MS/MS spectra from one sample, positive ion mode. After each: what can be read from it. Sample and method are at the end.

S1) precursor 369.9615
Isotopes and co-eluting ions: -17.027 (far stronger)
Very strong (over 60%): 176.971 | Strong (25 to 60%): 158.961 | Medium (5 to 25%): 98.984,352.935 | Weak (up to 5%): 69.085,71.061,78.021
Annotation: Likely inorganic or metal-containing ion. RT 1141 s. CE 40.

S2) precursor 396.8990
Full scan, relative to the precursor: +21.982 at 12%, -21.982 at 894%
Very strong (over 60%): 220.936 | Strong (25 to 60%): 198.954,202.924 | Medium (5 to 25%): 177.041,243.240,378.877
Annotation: Likely inorganic or metal-containing ion. RT 1141 s. CE 40.

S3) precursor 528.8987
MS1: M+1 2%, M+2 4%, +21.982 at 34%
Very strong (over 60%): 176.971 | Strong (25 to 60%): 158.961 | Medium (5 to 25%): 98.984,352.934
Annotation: Likely inorganic or metal-containing ion. RT 1141 s. CE 40.

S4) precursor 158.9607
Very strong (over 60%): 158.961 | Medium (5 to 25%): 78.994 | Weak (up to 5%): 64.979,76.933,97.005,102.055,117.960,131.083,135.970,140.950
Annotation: Neutral losses: H2O to 140.950, HPO3 to 78.994. The ion is CH5O5P2+. Another ion of the same compound would help confirm this. RT 1141 s. CE 40.

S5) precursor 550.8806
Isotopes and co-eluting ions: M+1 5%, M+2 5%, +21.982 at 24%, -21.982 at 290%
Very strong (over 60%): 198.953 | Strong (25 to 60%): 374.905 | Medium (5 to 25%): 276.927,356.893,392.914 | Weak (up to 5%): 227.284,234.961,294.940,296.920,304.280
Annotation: Likely inorganic or metal-containing ion. RT 1141 s. CE 40.

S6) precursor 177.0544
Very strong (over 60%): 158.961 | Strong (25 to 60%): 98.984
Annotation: Likely calcium adduct ion: CaC4H13N2O3+. The spectrum may be mixed. RT 1141 s. CE 40.

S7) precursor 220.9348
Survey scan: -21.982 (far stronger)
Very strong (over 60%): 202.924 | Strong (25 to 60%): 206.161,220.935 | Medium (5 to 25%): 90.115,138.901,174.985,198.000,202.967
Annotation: Likely inorganic or metal-containing ion. RT 1142 s. CE 40.

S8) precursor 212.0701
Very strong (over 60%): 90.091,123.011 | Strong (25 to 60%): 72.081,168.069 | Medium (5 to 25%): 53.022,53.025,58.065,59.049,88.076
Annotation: Small ions: 90.091 C4H12NO+, 72.081 C4H10N+, 58.065 C3H8N+. No formula scored well. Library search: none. The spectrum may be mixed. RT 1142 s. CE 40.

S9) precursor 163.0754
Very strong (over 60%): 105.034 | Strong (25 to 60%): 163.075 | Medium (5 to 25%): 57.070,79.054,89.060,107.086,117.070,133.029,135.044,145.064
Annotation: Fragments: 145.064 C10H9O+, 105.034 C7H5O+. [M+H]+ of C10H10O2, probably Allyl benzoate, C=CCOC(=O)c1ccccc1. Class: Benzene and substituted derivatives. The spectrum may be mixed. RT 1142 s. CE 40.
Chance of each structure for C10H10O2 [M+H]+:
  Allyl benzoate, C=CCOC(=O)c1ccccc1 0.74
  Benzoylacetone, CC(=O)CC(=O)c1ccccc1 0.07
  none of these 0.19

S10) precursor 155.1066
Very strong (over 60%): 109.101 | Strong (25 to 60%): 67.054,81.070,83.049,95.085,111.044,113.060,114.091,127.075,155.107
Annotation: Neutral losses: C2H4 to 127.075, C3H6 to 113.060, CH2O2 to 109.101, C2H4O2 to 95.085. Main product ions: 109.101 C8H13+, 83.049 C5H7O+. Likely formula C9H14O2 ([M+H]+, ion C9H15O2+). The spectrum may be mixed. RT 1142 s. CE 40.

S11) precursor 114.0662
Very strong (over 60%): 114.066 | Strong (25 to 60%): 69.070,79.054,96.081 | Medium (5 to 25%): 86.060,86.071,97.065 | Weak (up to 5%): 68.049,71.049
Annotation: The ion is C4H8N3O+. A better scan would help confirm this. The spectrum may be mixed. RT 1142 s. CE 40.

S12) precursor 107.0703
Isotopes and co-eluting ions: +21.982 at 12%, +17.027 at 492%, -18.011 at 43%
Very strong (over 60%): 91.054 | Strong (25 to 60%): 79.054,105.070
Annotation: Likely formula C4H10O3 ([M+H]+, ion C4H11O3+). Some main peaks are unassigned, so the spectrum may be mixed. RT 1142 s. CE 40.

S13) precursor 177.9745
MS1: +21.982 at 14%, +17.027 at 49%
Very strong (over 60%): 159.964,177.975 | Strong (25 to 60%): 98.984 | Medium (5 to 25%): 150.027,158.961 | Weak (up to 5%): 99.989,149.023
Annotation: Neutral losses: H2O to 159.964. The ion is CH7O6P2+. The selected precursor is its M+1 isotope peak. RT 1143 s. CE 40.

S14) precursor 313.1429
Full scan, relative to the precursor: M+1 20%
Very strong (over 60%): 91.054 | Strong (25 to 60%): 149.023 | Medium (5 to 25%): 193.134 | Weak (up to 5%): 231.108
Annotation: Likely Benzyl butyl phthalate, CCCCOC(=O)c1ccccc1C(=O)OCc1ccccc1 or a close isomer (C19H20O4, [M+H]+). Class: Benzene and substituted derivatives. RT 1143 s. CE 40.
Chance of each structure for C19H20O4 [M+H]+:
  Benzyl butyl phthalate, CCCCOC(=O)c1ccccc1C(=O)OCc1ccccc1 0.86
  none of these 0.14

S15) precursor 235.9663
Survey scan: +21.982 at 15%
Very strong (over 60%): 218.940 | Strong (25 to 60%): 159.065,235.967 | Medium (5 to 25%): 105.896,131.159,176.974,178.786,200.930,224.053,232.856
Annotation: Likely inorganic or metal-containing ion. RT 1143 s. CE 40.

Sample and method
MS platform: Thermo Q Exactive HF-X Orbitrap
Study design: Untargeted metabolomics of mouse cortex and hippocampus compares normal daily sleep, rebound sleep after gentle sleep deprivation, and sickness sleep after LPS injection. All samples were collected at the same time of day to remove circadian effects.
Method: data-dependent MS/MS, positive mode
Run type: pooled QC
Run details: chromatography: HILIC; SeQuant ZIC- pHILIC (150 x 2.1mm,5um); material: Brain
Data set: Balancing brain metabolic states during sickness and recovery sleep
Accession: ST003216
